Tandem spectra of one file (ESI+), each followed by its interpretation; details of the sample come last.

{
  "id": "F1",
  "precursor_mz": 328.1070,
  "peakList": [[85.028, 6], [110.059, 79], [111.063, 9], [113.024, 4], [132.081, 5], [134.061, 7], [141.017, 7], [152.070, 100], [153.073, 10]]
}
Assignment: Tentatively CC(=O)Nc1ccccc1OC1OC(C(=O)O)C(O)C(O)C1O or a related isomer (C14H17NO8, [M+H]+). Likely class: Organooxygen compounds. Confidence 0.56. Elutes at 0.5 min.
Possible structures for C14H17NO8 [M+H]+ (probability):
0.56 CC(=O)Nc1ccccc1OC1OC(C(=O)O)C(O)C(O)C1O
0.11 Acetaminophen glucuronide, CC(=O)Nc1ccc(OC2OC(C(=O)O)C(O)C(O)C2O)cc1
0.04 CC(=O)Nc1ccc(OC(=O)C2OC(O)C(O)C(O)C2O)cc1
0.29 none of these
Peak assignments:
m/z 85.028 C4H5O2+
m/z 110.059 C6H8NO+
m/z 132.081 C9H10N+
m/z 134.061 C8H8NO+
m/z 141.017 C6H5O4+
m/z 152.070 C8H10NO2+

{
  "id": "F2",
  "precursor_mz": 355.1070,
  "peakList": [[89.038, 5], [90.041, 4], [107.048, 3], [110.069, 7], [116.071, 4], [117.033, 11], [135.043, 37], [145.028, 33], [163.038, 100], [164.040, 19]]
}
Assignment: [M+H]+ of C16H18O9, probably Chlorogenic Acid, O=C(C=Cc1ccc(O)c(O)c1)OC1CC(O)(C(=O)O)CC(O)C1O. Likely class: Cinnamic acids and derivatives. Confidence 0.86. Elutes at 2.3 min.
Possible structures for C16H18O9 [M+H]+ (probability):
0.86 Chlorogenic Acid, O=C(C=Cc1ccc(O)c(O)c1)OC1CC(O)(C(=O)O)CC(O)C1O
0.04 Cryptochlorogenic acid, O=C(C=Cc1ccc(O)c(O)c1)OC1C(O)CC(O)(C(=O)O)CC1O
0.10 none of these
Peak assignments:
m/z 89.038 C7H5+
m/z 117.033 C8H5O+
m/z 135.043 C8H7O2+
m/z 145.028 C9H5O2+
m/z 163.038 C9H7O3+ caffeoyl acylium

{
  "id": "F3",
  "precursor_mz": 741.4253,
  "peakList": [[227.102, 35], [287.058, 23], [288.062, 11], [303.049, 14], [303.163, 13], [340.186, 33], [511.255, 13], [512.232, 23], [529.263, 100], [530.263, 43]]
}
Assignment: Tentative composition C33H57N8O11+. A better scan would help confirm this. Confidence 0.67. Elutes at 3.2 min.

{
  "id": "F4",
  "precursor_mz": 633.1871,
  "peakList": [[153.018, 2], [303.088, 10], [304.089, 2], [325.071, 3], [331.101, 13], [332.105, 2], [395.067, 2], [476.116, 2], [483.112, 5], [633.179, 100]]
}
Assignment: [M+Na]+ of C28H34O15; probably Hesperidin, COc1ccc(C2CC(=O)c3c(O)cc(OC4OC(COC5OC(C)C(O)C(O)C5O)C(O)C(O)C4O)cc3O2)cc1O or a near isomer. A better scan would help confirm this. Confidence 0.71. Elutes at 3.6 min.
Possible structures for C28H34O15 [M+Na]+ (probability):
0.22 Hesperidin, COc1ccc(C2CC(=O)c3c(O)cc(OC4OC(COC5OC(C)C(O)C(O)C5O)C(O)C(O)C4O)cc3O2)cc1O
0.07 Neohesperidin, COc1ccc(C2CC(=O)c3c(O)cc(OC4OC(CO)C(O)C(O)C4OC4OC(C)C(O)C(O)C4O)cc3O2)cc1O
0.03 COc1cc(C2CC(=O)c3c(O)cc(OC4OC(CO)C(O)C(O)C4OC4OC(C)C(O)C(O)C4O)cc3O2)ccc1O
0.68 none of these
Peak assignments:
m/z 153.018 C7H5O4+
m/z 395.067 C19H16NaO8+
m/z 633.179 precursor

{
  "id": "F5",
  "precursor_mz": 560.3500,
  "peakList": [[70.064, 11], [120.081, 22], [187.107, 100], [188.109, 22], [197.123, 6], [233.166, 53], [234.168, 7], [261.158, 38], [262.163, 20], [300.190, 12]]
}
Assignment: Tentative composition C34H46N3O4+. Confidence 0.63. Elutes at 3.8 min.
Peak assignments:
m/z 70.064 C4H8N+
m/z 120.081 C8H10N+
m/z 187.107 C8H15N2O3+
m/z 233.166 C14H21N2O+
m/z 261.158 C15H21N2O2+
m/z 300.190 C14H26N3O4+

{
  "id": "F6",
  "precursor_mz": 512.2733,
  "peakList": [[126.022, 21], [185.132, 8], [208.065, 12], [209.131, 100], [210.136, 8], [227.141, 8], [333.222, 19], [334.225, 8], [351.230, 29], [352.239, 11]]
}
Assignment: Likely formula C26H41NO7S ([M+H]+, ion C26H42NO7S+). Likely class: Steroids and steroid derivatives. Confidence 0.74. Elutes at 4.0 min.
Possible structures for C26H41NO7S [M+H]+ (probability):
0.11 CC(CCC(=O)NCCS(=O)(=O)O)C1CCC2C3C(O)CC4=CC(=O)CCC4(C)C3CC(O)C12C (in silico)
0.89 none of these
Peak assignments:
m/z 126.022 C2H8NO3S+
m/z 185.132 C14H17+
m/z 208.065 C7H14NO4S+
m/z 209.131 C16H17+
m/z 227.141 C16H19O+

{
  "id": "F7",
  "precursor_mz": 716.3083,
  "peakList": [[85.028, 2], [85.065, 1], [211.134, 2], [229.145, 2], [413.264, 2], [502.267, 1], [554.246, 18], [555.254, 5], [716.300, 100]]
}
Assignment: Tentative composition C32H55KNO12S+. Another ion of the same compound would help confirm this. Confidence 0.56. Elutes at 4.2 min.
Peak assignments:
m/z 85.028 C4H5O2+
m/z 85.065 C5H9O+
m/z 211.134 C12H19O3+
m/z 716.300 precursor

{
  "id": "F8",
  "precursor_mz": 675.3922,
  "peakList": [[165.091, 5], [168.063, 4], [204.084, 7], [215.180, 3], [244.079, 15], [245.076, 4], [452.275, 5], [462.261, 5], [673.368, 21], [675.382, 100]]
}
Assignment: Likely formula C34H56N2O10 ([M+Na]+, ion C34H56N2NaO10+). Another ion of the same compound would help confirm this. Confidence 0.88. Elutes at 4.2 min.
Peak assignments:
m/z 165.091 C10H13O2+
m/z 168.063 C6H11NNaO3+
m/z 215.180 C16H23+
m/z 452.275 C26H39NNaO4+
m/z 462.261 C20H41NNaO9+
m/z 675.382 precursor

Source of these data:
Species: Homo sapiens
Instrument: maXis
Preparation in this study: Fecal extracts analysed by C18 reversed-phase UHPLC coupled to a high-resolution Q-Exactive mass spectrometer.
Clinical group: Crohn's disease
Material: feces
Title: IBD Severity Part 2 Human Samples
